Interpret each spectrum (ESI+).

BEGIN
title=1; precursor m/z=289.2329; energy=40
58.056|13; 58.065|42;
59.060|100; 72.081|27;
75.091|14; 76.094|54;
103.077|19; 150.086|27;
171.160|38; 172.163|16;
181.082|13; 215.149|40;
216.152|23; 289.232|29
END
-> Low-mass fragments fit 72.081 C4H10N+, 58.065 C3H8N+. The spectrum may be mixed. RT = 148 s

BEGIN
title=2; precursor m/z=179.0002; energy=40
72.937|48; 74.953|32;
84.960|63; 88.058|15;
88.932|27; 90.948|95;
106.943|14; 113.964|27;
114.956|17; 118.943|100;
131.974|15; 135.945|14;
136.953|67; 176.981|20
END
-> Likely inorganic or metal-containing ion. RT = 148 s

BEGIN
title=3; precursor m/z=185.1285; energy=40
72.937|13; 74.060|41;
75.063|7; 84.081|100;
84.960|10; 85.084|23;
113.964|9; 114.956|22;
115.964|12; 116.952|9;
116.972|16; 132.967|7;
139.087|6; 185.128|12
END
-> Low-mass fragments fit 139.087 C7H11N2O+, 84.081 C5H10N+, 74.060 C3H8NO+. Possible markers: 84.081 (lysine or pipecolate immonium). The spectrum may be mixed. RT = 150 s

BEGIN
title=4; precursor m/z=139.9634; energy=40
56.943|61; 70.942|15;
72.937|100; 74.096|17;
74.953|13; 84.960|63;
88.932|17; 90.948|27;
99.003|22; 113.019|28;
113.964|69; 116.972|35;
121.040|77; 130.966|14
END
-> Likely inorganic or metal-containing ion. The spectrum may be mixed. RT = 146 s

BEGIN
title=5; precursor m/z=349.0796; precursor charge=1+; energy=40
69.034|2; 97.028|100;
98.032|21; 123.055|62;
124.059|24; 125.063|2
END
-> Low-mass fragments fit 123.055 C6H7N2O+, 97.028 C5H5O2+. RT = 151 s

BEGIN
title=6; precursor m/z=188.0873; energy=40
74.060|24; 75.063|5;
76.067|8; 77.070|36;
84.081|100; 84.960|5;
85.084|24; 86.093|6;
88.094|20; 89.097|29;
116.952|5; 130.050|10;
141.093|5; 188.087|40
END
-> Low-mass fragments fit 74.060 C3H8NO+. The spectrum may be mixed. RT = 150 s

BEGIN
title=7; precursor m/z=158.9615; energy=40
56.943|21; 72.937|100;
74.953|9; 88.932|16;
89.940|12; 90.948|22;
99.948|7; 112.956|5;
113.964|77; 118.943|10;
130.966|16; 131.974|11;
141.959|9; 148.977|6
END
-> Likely inorganic or metal-containing ion. The spectrum may be mixed. RT = 147 s

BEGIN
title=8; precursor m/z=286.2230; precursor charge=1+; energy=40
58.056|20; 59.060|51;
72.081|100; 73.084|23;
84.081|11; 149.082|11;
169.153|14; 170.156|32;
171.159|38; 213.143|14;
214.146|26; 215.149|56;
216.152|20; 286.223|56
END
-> Low-mass fragments fit 84.081 C5H10N+, 72.081 C4H10N+. RT = 147 s

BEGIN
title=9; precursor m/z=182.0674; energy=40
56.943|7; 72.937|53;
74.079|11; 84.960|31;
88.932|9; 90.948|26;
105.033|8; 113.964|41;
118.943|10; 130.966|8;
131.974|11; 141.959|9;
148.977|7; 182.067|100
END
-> No annotation. RT = 151 s

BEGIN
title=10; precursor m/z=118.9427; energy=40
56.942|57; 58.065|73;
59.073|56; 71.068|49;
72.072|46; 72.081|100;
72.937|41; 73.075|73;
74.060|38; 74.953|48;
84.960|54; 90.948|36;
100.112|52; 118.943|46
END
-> Losses from the precursor: CO to 90.948, CO2 to 74.953, CH2O2 to 72.937. RT = 147 s

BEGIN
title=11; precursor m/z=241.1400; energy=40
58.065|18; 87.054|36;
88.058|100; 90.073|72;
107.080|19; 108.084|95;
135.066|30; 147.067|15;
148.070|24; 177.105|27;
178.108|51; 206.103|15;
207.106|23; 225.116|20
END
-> Low-mass fragments fit 135.066 C6H7N4+, 58.065 C3H8N+. The spectrum may be mixed. RT = 150 s

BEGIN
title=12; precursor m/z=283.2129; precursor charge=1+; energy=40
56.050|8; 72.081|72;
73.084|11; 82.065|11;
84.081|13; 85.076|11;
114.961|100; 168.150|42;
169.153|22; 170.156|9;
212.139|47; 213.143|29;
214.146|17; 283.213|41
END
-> Low-mass fragments fit 168.150 C9H18N3+, 85.076 C4H9N2+, 84.081 C5H10N+, 82.065 C5H8N+, 72.081 C4H10N+, 56.050 C3H6N+. RT = 148 s

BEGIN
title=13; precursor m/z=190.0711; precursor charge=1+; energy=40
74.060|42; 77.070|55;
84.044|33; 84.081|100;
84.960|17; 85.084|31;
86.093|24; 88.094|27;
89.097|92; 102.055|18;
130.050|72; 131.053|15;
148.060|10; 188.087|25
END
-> Losses from the precursor: C2H4O2 to 130.050. Low-mass fragments fit 148.060 C5H10NO4+, 130.050 C5H8NO3+, 102.055 C4H8NO2+, 84.081 C5H10N+, 84.044 C4H6NO+, 74.060 C3H8NO+. Possible markers: 84.081 (lysine or pipecolate immonium), 84.044 (glutamate or glutamine fragment). The spectrum may be mixed. RT = 149 s

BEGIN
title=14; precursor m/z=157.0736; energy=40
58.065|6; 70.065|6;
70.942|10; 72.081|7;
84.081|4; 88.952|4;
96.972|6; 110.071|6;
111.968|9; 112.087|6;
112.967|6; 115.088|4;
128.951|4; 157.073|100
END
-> Low-mass fragments fit 110.071 C5H8N3+, 84.081 C5H10N+, 58.065 C3H8N+. Possible markers: 110.071 (histidine immonium), 84.081 (lysine or pipecolate immonium). RT = 152 s

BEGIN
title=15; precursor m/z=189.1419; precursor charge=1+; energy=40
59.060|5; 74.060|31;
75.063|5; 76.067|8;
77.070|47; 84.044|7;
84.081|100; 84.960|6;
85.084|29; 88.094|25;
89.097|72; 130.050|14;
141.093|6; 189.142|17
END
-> Low-mass fragments fit 84.081 C5H10N+. Possible markers: 84.081 (lysine or pipecolate immonium). RT = 151 s

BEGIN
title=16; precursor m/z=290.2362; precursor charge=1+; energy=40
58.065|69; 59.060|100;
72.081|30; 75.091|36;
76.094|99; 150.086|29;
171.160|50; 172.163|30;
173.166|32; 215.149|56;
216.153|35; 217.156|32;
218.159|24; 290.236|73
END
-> Low-mass fragments fit 72.081 C4H10N+, 58.065 C3H8N+. RT = 148 s

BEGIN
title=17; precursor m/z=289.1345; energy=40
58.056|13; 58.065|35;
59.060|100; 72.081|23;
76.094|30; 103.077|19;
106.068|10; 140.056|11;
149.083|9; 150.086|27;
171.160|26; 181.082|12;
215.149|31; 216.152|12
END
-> Low-mass fragments fit 72.081 C4H10N+, 58.065 C3H8N+. RT = 149 s

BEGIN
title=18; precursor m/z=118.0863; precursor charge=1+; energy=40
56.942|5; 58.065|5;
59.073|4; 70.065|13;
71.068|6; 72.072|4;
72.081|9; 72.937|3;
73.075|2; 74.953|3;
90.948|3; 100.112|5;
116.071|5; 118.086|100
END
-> Ion formula C5H12NO2+; adduct and structure open. RT = 147 s

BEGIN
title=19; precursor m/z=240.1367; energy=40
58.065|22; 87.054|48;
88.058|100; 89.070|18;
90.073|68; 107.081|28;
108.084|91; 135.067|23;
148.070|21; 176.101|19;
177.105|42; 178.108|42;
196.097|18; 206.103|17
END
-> Low-mass fragments fit 58.065 C3H8N+. RT = 149 s

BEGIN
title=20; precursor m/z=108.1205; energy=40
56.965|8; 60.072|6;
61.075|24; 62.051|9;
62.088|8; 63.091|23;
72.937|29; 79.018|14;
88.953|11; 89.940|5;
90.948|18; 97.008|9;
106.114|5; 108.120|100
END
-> No annotation. RT = 149 s

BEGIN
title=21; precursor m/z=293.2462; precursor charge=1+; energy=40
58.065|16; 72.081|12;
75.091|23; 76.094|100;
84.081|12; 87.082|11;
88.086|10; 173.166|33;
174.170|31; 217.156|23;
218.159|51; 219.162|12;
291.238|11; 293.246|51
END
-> Low-mass fragments fit 84.081 C5H10N+, 72.081 C4H10N+, 58.065 C3H8N+. RT = 148 s

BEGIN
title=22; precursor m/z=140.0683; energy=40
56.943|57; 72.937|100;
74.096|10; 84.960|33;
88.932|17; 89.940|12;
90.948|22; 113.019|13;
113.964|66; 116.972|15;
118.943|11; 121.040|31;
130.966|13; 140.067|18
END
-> Ion formula C5H11NNaO2+; adduct and structure open. This ion alone may not settle the call. Much of the strong signal is not assigned to this ion. The spectrum may be mixed. RT = 149 s

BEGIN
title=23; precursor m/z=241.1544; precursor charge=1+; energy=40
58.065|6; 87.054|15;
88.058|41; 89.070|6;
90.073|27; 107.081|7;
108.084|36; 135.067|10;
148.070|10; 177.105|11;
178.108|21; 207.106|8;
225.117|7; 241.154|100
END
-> Low-mass fragments fit 58.065 C3H8N+. RT = 151 s

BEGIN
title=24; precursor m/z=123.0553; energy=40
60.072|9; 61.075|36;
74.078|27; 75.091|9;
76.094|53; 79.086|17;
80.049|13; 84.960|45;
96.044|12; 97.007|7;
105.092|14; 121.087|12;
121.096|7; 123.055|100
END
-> Low-mass fragments fit 96.044 C5H6NO+, 80.049 C5H6N+. The spectrum may be mixed. RT = 150 s

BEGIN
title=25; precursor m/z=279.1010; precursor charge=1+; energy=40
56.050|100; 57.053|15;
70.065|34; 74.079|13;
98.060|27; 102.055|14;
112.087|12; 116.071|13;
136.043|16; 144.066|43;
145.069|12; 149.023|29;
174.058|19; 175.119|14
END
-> Low-mass fragments fit 144.066 C6H10NO3+, 116.071 C5H10NO2+, 112.087 C5H10N3+, 102.055 C4H8NO2+, 98.060 C5H8NO+, 70.065 C4H8N+, 56.050 C3H6N+. Possible markers: 70.065 (proline immonium). RT = 146 s

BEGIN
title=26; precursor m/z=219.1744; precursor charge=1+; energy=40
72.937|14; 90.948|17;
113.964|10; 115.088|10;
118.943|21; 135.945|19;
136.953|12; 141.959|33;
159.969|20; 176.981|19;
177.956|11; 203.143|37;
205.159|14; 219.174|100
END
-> Tentative composition C15H23O+. Much of the strong signal is not assigned to this ion. RT = 149 s

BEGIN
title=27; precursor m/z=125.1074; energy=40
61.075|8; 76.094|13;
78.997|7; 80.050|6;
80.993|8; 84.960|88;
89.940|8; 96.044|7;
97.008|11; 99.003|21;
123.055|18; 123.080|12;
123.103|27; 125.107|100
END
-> Low-mass fragments fit 80.050 C5H6N+. The spectrum may be mixed. RT = 150 s

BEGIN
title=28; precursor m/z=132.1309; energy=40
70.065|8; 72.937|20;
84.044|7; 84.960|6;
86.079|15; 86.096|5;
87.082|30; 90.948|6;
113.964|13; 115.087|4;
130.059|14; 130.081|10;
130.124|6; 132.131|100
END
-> No annotation. RT = 152 s

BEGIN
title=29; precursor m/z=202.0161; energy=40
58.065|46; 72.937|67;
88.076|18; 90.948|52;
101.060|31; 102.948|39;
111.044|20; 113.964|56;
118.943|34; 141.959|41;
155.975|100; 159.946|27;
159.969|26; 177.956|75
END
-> Likely inorganic or metal-containing ion. RT = 147 s

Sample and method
Organism: Caenorhabditis elegans
This injection: treatment: heat shock; method: positive mode; extract: Unfractionated
Project: Heatshock response of C. elegans using IROA (II)
Repository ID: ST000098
